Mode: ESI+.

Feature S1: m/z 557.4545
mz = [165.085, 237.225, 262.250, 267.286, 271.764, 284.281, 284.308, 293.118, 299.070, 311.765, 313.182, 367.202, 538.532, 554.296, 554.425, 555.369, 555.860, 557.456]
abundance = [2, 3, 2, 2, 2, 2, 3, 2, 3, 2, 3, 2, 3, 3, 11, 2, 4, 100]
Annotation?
Best ion formula, uncertain: C34H62NaO4+. This ion alone may not settle the call. Elutes at 9.6 min.

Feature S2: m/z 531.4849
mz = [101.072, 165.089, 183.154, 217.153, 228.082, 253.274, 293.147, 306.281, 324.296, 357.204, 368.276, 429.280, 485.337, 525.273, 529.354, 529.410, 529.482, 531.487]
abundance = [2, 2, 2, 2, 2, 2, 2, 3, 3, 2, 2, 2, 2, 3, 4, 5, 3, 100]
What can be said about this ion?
Best ion formula, uncertain: C32H64N2NaO2+. This ion alone may not settle the call. Elutes at 9.6 min.

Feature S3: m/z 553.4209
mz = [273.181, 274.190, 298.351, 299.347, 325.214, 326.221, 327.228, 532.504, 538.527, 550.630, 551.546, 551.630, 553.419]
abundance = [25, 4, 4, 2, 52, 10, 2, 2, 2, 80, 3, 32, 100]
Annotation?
Best ion formula, uncertain: C34H58NaO4+. Elutes at 9.6 min.

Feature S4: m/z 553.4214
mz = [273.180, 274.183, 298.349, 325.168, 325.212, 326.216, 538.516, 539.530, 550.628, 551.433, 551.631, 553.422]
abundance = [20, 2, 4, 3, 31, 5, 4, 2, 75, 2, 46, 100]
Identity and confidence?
Best ion formula, uncertain: C34H58NaO4+. This scan alone may not settle the call. Elutes at 9.6 min.

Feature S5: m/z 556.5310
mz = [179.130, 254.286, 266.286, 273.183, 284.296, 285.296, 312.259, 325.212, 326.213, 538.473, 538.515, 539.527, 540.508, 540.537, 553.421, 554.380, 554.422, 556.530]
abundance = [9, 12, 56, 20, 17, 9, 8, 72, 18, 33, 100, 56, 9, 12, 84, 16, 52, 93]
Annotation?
Best ion formula, uncertain: C34H70NO4+. Elutes at 9.6 min.

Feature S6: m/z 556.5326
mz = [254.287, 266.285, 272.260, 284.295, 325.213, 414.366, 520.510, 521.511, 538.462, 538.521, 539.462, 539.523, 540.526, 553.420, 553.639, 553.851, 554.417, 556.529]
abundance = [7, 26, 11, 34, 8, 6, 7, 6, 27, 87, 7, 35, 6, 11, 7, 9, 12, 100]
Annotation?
A weak lead: Cer 34:0;O3, C34H69NO4, [M+H]+. Elutes at 9.7 min.
Annotated peaks: 556.529 C34H70NO4+ (precursor); 538.521 C34H68NO3+ (H2O lost); 520.510 C34H66NO2+ (2 H2O lost); 284.295 C18H38NO+; 272.260 C16H34NO2+; 266.285 C18H36N+; 254.287 C17H36N+

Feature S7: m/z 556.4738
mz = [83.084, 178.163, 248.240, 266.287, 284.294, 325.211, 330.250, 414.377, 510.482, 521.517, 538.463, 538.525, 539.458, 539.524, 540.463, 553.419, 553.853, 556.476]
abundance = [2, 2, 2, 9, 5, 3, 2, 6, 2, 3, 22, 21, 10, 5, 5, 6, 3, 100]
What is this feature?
A weak lead: Cer 36:6;O2, C36H61NO3, [M+H]+. Elutes at 9.7 min.

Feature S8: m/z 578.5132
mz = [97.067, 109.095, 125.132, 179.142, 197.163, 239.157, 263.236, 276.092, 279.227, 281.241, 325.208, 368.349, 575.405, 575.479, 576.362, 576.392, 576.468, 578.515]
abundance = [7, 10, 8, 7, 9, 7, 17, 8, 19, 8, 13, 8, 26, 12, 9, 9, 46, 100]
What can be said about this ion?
Best ion formula, uncertain: C36H68NO4+. This ion alone may not settle the call. Elutes at 9.7 min.

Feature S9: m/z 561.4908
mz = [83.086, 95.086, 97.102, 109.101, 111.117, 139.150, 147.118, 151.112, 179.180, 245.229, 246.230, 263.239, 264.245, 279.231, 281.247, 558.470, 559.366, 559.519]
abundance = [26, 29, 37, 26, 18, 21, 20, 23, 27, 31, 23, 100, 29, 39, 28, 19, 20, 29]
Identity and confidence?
Best ion formula, uncertain: C34H66NaO4+. This ion alone may not settle the call. Elutes at 9.7 min.
Annotated peaks: 263.239 C18H31O+; 245.229 C18H29+; 179.180 C13H23+; 147.118 C11H15+; 139.150 C10H19+; 111.117 C8H15+; 97.102 C7H13+; 95.086 C7H11+; 83.086 C6H11+

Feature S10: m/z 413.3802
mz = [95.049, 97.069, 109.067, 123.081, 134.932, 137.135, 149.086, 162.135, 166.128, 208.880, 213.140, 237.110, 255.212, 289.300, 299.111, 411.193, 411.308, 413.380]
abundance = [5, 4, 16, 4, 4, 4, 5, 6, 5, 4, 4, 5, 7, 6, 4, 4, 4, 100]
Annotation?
Best ion formula, uncertain: C29H49O+. This scan alone may not settle the call. Elutes at 9.7 min.

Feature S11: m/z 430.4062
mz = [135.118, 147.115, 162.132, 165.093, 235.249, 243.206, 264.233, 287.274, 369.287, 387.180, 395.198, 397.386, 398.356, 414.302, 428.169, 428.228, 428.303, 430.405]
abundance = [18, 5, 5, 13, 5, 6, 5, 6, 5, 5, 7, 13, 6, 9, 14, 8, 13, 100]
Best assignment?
Low-mass fragments fit 135.118 C10H15+. Elutes at 9.7 min.

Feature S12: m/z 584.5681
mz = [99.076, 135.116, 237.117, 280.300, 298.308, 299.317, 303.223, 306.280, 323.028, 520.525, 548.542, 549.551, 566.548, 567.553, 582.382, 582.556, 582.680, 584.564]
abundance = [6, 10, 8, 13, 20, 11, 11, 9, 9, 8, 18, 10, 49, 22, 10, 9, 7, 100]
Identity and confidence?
Composition C36H74NO4+; not identified further. This scan alone may not settle the call. Elutes at 9.7 min.

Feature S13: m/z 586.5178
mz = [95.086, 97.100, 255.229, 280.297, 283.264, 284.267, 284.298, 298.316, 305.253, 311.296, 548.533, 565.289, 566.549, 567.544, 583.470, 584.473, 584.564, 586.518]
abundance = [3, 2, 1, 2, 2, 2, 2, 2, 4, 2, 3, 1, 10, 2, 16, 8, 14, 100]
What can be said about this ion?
Composition C36H69NNaO3+; not identified further. This ion alone may not settle the call. Elutes at 9.8 min.

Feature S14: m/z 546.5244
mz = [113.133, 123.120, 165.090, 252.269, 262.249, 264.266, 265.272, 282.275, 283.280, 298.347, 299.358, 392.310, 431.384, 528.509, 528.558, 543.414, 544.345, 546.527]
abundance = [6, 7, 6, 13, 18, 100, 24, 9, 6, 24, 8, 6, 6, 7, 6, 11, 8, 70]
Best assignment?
Composition C36H68NO2+; not identified further. Elutes at 9.8 min.

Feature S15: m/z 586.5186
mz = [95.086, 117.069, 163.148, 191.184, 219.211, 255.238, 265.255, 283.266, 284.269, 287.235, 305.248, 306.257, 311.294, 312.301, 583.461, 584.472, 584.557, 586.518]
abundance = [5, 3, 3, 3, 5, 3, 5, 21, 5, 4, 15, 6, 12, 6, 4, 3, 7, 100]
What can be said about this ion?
A weak lead: Cer 36:2;O2, C36H69NO3, [M+Na]+. This ion alone may not settle the call. Elutes at 9.8 min.
Annotated peaks: 586.518 C36H69NNaO3+ (precursor); 311.294 C20H39O2+; 283.266 C18H35O2+; 265.255 C18H33O+; 95.086 C7H11+

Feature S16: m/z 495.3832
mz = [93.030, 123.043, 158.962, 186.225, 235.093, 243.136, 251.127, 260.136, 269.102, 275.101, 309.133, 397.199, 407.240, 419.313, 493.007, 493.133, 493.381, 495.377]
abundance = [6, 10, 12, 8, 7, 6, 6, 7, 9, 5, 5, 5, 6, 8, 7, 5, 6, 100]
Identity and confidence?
Best ion formula, uncertain: C31H52NaO3+. This ion alone may not settle the call. Elutes at 9.8 min.

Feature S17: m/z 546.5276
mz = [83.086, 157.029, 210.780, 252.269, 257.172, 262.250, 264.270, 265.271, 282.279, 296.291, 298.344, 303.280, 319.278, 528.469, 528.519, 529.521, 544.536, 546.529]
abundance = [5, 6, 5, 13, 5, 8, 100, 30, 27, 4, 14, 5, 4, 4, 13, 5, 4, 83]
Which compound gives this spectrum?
Composition C36H68NO2+; not identified further. This scan alone may not settle the call. Elutes at 9.8 min.
Annotated peaks: 546.529 C36H68NO2+ (precursor); 528.519 C36H66NO+ (H2O lost); 282.279 C18H36NO+; 264.270 C18H34N+; 252.269 C17H34N+; 83.086 C6H11+

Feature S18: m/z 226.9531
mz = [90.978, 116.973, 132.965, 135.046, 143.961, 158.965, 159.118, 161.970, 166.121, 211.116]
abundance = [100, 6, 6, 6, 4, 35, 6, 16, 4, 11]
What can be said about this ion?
Likely inorganic or metal-containing ion. Elutes at 9.9 min.

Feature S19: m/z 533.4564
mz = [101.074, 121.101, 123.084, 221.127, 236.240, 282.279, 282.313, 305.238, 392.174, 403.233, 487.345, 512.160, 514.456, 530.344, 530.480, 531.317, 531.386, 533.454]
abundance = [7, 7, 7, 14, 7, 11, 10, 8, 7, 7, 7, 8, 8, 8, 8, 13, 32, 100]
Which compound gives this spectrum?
Composition C32H62NaO4+; not identified further. This ion alone may not settle the call. Elutes at 9.9 min.

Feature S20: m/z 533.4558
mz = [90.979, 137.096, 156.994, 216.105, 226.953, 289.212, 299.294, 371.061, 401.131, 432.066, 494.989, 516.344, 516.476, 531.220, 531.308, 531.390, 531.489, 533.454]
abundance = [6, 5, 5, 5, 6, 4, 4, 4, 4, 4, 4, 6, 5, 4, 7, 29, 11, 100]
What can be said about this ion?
Best ion formula, uncertain: C32H62NaO4+. This ion alone may not settle the call. Elutes at 9.9 min.

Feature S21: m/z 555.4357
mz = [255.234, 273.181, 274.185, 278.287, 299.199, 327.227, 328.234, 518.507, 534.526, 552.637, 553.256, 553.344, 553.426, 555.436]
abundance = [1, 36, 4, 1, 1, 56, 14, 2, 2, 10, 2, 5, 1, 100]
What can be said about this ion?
Formula candidates: C31H59N2O6+ (score 0.13, explains 54%). Elutes at 10.0 min.

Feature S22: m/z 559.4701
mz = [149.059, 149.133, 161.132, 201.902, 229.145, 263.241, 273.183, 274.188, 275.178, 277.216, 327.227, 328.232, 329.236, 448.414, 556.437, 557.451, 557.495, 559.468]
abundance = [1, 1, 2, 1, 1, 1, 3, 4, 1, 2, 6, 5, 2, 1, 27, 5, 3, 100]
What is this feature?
Best ion formula, uncertain: C36H63O4+. This scan alone may not settle the call. Elutes at 10.0 min.

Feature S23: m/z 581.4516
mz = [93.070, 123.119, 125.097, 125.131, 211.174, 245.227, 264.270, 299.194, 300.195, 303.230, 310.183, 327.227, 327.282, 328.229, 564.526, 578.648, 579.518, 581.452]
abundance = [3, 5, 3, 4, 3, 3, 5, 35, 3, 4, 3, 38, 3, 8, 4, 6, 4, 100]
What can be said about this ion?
Best ion formula, uncertain: C36H62NaO4+. This scan alone may not settle the call. Elutes at 10.0 min.

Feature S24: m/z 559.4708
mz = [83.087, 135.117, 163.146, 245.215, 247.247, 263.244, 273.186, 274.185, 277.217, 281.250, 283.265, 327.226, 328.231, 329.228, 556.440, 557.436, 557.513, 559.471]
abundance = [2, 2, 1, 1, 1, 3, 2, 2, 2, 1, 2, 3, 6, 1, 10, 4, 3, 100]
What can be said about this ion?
Best ion formula, uncertain: C36H63O4+. This scan alone may not settle the call. Elutes at 10.0 min.

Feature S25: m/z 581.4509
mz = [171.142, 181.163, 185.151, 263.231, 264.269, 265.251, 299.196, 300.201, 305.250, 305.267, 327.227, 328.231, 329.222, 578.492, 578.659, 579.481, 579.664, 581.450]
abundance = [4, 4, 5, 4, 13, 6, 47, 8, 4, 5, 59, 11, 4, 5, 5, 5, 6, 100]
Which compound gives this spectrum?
Best ion formula, uncertain: C36H62NaO4+. This scan alone may not settle the call. Elutes at 10.0 min.
Ranked candidates for C36H62O4 [M+Na]+: CCCCCC=CCC=CCC=CCC=CCCCC(=O)OC(CCCCCCCCCCCCC)CC(=O)O, p=0.05; CCCCCC=CCC=CCC=CCC=CCCCC(=O)OC(CCCCCCCCCCCCCC)C(=O)O, p=0.05; CCCCCC=CCC=CCC=CCC=CCCCC(=O)OC(CCCCCCCC)CCCCCCC(=O)O, p=0.04; CCCCCC=CCC=CCC=CCC=CCCCC(=O)OC(CCCCCCCCC)CCCCCC(=O)O, p=0.03; CCCCCC=CCC=CCC=CCC=CCCCC(=O)OC(CCCCC)CCCCCCCCCC(=O)O, p=0.03; other, p=0.80
Annotated peaks: 581.450 C36H62NaO4+ (precursor); 327.227 C20H32NaO2+; 305.267 C17H37O4+; 305.250 C20H33O2+; 299.196 C18H28NaO2+

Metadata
Organism or sample type: Homo sapiens
MS platform: impact
Preparation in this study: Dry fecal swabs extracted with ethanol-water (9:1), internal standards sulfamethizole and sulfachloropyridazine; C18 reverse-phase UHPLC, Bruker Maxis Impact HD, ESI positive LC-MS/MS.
Material: feces
Time: day 18
Clinical group: healthy
Method: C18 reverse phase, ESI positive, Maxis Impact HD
Extract: ethanol-water (9:1)
Dataset: Malawi Legume Study
